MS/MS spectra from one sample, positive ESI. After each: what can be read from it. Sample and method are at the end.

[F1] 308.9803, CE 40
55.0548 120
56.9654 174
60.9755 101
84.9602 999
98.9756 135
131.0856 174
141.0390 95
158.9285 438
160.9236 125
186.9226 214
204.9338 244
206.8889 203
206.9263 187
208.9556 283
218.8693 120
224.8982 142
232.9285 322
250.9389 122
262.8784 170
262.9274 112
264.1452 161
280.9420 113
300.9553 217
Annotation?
Likely inorganic or metal-containing ion. (p = 0.65). Eluted at 718 s.

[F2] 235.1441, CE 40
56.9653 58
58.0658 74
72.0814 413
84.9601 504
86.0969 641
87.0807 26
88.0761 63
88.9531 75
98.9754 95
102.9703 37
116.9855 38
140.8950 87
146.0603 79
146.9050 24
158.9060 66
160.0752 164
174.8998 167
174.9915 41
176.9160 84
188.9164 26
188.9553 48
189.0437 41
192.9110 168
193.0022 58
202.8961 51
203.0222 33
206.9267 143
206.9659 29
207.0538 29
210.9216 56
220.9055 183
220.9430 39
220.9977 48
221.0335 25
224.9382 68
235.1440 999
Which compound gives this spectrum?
Ion formula probably C13H19N2O2+. This spectrum alone may not be enough to confirm it. The spectrum may be mixed. Eluted at 719 s.

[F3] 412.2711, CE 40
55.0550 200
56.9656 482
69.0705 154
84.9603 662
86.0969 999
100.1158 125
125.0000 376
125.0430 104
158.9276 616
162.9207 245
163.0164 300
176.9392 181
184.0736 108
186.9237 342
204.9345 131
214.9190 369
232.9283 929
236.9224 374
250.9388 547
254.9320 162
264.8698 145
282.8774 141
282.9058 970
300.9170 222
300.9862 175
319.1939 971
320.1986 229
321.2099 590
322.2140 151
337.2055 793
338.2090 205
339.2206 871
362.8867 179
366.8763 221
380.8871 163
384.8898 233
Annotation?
Precursor loses C3H9NO2 to 321.2099. By mass alone: 86.0969 C5H12N+, 69.0705 C5H9+, 55.0550 C4H7+. No formula scored well. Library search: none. The spectrum may be mixed. Eluted at 719 s.

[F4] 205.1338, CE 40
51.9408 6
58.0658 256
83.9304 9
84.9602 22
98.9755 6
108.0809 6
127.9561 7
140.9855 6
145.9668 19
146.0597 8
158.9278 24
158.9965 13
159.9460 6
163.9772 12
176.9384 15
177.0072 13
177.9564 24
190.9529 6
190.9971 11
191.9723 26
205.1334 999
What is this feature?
Ion formula probably C12H17N2O+. This spectrum alone may not be enough to confirm it. (p = 0.83). Eluted at 720 s.
Structure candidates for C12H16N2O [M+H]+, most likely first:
  N-Methylcytisine, CN1CC2CC(C1)c1cccc(=O)n1C2, p=36%
  not listed, p=64%
Peak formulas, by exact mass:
  205.1334: precursor
  58.0658: C3H8N+ (C9H9NO lost)

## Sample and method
Organism: Triticum aestivum
Instrument: Thermo Q Exactive HF-X Orbitrap
Material: grain
Strain: Zhoumai 22
Method: positive polarity, C18
Extract: 80% methanol
Run details: sample source: wheat grains; cultivar: ZM22
Project: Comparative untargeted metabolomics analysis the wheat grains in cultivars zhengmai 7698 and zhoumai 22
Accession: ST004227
